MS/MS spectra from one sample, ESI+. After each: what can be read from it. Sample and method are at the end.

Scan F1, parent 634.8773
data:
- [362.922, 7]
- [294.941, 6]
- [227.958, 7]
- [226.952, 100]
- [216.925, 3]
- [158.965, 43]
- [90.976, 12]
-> Reads as inorganic or metal-containing ion. RT = 10.4 min

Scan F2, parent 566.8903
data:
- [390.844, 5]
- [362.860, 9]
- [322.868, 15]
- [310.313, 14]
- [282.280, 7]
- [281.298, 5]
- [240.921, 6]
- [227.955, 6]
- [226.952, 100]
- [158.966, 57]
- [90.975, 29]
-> Reads as inorganic or metal-containing ion. RT = 9.6 min

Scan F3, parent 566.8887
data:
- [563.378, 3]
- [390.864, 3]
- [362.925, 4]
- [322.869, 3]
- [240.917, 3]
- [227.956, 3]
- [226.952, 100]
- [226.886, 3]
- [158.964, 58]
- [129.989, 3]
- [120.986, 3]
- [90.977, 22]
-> Reads as inorganic or metal-containing ion. RT = 10.1 min

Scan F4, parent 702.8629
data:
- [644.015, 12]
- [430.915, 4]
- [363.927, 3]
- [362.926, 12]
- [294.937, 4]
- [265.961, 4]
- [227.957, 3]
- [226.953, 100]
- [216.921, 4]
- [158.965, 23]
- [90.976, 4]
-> Reads as salt cluster ion (C7H14O21P2Na9+). RT = 10.4 min

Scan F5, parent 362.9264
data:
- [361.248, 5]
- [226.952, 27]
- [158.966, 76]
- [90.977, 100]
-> Reads as inorganic or metal-containing ion. RT = 10.2 min

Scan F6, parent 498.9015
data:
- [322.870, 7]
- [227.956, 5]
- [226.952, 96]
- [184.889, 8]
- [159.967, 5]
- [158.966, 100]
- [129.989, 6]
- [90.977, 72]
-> Reads as salt cluster ion (C7H3O10F6Na6+). RT = 10.2 min

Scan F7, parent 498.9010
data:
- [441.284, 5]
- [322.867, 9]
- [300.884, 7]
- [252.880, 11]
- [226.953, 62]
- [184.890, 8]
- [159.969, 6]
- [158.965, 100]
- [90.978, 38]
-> Reads as salt cluster ion (C7H3O10F6Na6+). RT = 9.7 min

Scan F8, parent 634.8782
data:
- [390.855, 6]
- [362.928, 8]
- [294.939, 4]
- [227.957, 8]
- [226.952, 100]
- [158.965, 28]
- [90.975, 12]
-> Reads as inorganic or metal-containing ion. RT = 9.9 min

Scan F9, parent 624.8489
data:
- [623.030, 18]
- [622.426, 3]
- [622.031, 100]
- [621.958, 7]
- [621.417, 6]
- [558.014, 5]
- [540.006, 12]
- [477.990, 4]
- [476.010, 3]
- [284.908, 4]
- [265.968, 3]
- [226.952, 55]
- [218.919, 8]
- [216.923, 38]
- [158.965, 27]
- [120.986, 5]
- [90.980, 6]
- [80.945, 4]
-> Reads as inorganic or metal-containing ion. This scan alone may not settle the call. RT = 10.5 min

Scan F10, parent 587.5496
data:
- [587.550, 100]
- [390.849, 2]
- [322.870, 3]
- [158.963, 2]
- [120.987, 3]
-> Reads as inorganic or metal-containing ion. RT = 9.7 min

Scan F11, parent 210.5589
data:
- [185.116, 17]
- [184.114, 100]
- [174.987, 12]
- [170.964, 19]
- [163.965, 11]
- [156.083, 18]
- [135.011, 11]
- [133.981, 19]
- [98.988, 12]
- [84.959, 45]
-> Reads as inorganic or metal-containing ion. This scan alone may not settle the call. RT = 5.0 min

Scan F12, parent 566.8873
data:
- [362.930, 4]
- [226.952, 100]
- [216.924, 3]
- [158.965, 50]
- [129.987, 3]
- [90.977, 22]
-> Reads as inorganic or metal-containing ion. RT = 10.6 min

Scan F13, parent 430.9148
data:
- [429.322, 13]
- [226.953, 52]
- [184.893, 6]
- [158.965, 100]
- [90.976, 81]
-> Reads as salt cluster ion (C6H6O12Na7+). RT = 10.0 min

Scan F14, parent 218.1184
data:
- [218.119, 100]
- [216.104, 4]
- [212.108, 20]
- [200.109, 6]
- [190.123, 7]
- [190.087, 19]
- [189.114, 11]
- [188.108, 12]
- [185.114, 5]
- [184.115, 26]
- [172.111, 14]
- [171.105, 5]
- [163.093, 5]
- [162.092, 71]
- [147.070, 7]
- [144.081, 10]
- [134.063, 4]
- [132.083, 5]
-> Tentatively O=Cc1cc2c3c(c1O)CCCN3CCC2 (C13H15NO2, [M+H]+). RT = 5.6 min.
Annotated peaks: 132.083: C9H10N+ | 144.081: C10H10N+ | 162.092: C10H12NO+ | 172.111: C12H14N+ | 188.108: C12H14NO+ | 190.087: C11H12NO2+ | 190.123: C12H16NO+ | 200.109: C13H14NO+ | 218.119: C13H16NO2+ (precursor)
Possible structures for C13H15NO2 [M+H]+ (probability): 56% O=Cc1cc2c3c(c1O)CCCN3CCC2 | 5% O=CC1(O)CCN2CCCc3cccc1c32 | 4% O=CC1CCN2CCCc3c(O)ccc1c32 | 35% none of these

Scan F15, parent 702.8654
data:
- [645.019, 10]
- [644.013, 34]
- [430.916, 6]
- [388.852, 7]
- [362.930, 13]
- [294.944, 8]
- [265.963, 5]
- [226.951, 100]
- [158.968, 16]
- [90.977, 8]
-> Reads as salt cluster ion (C7H14O21P2Na9+). This scan alone may not settle the call. RT = 9.9 min

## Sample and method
Species: Homo sapiens
MS platform: impact
Run type: standard
Method: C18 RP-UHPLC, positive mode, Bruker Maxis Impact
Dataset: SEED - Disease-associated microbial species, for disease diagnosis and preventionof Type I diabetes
